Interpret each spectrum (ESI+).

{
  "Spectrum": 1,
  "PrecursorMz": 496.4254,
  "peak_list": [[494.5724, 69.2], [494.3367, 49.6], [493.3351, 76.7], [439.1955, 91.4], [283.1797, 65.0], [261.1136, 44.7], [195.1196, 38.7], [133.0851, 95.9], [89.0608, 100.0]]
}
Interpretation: Tentative composition C26H58NO7+. This scan alone may not settle the call. It comes off at 481 s.

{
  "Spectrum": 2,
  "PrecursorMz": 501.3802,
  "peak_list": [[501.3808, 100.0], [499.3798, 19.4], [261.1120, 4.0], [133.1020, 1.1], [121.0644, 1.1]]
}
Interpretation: Tentative composition C26H54NaO7+. Another ion of the same compound would help confirm this. It comes off at 482 s.

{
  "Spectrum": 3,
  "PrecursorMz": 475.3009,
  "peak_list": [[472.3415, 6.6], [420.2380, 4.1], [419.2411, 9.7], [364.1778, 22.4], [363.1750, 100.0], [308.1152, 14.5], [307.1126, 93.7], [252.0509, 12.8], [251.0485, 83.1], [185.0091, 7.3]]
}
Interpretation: Likely formula C28H43O4P ([M+H]+, ion C28H44O4P+). Likely class: Organic phosphoric acids and derivatives. It comes off at 487 s.
Candidates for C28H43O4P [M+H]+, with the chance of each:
  0.30 bis(2,4-ditert-butylphenyl) hydrogen phosphate, CC(C)(C)c1ccc(OP(=O)(O)Oc2ccc(C(C)(C)C)cc2C(C)(C)C)c(C(C)(C)C)c1
  0.07 bis(2,6-ditert-butylphenyl) hydrogen phosphate, CC(C)(C)c1cccc(C(C)(C)C)c1OP(=O)(O)Oc1c(C(C)(C)C)cccc1C(C)(C)C
  0.04 CC(C)(C)CC(C)(C)c1ccc(OP(=O)(O)Oc2ccc(C(C)(C)CC(C)(C)C)cc2)cc1
  0.03 bis(3,5-ditert-butylphenyl) hydrogen phosphate, CC(C)(C)c1cc(OP(=O)(O)Oc2cc(C(C)(C)C)cc(C(C)(C)C)c2)cc(C(C)(C)C)c1
  0.56 something else
Fragment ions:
  307.1126 C16H20O4P+ (C12H24 lost)
  363.1750 C20H28O4P+ (C8H16 lost)

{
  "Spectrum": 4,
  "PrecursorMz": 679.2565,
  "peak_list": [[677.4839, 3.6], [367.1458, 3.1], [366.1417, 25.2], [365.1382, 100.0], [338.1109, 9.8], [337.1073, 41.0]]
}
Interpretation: Ranked ion formulas (unconfirmed): C33H43O15+ (89% of fragment height); C28H43N2O17+ (89% of fragment height); C31H44NaO15+ (89% of fragment height). It comes off at 490 s.

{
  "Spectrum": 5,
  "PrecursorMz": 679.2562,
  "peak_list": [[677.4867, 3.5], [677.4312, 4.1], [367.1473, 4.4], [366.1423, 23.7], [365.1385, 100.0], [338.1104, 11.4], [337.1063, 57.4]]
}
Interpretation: Ranked ion formulas (unconfirmed): C33H43O15+ (83% of fragment height); C31H44NaO15+ (83% of fragment height). It comes off at 491 s.

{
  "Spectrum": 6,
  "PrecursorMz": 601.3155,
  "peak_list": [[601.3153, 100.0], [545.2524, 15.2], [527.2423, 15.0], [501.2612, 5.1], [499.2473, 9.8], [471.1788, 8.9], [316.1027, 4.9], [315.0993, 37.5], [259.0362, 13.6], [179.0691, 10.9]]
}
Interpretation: Likely formula C28H51O10P ([M+Na]+, ion C28H51NaO10P+). This scan alone may not settle the call. It comes off at 493 s.
Fragment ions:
  471.1788 C20H33NaO9P+ (C8H18O lost)
  527.2423 C24H41NaO9P+ (C4H10O lost)
  545.2524 C24H43NaO10P+ (C4H8 lost)
  601.3153 C28H51NaO10P+ (precursor)

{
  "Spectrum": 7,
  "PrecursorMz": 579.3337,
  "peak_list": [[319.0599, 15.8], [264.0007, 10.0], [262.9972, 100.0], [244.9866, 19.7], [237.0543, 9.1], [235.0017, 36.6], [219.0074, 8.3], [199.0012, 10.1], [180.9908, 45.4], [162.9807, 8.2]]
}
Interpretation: Tentative composition C28H52O10P+. This scan alone may not settle the call. It comes off at 495 s.

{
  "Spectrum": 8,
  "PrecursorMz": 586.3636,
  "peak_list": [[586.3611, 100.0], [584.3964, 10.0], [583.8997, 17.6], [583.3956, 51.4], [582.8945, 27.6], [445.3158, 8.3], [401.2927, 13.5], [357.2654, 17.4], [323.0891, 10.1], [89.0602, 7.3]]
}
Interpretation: By mass alone: 89.0602 C4H9O2+. It comes off at 498 s.

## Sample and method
Sample origin: Homo sapiens
Instrument: maXis
Preparation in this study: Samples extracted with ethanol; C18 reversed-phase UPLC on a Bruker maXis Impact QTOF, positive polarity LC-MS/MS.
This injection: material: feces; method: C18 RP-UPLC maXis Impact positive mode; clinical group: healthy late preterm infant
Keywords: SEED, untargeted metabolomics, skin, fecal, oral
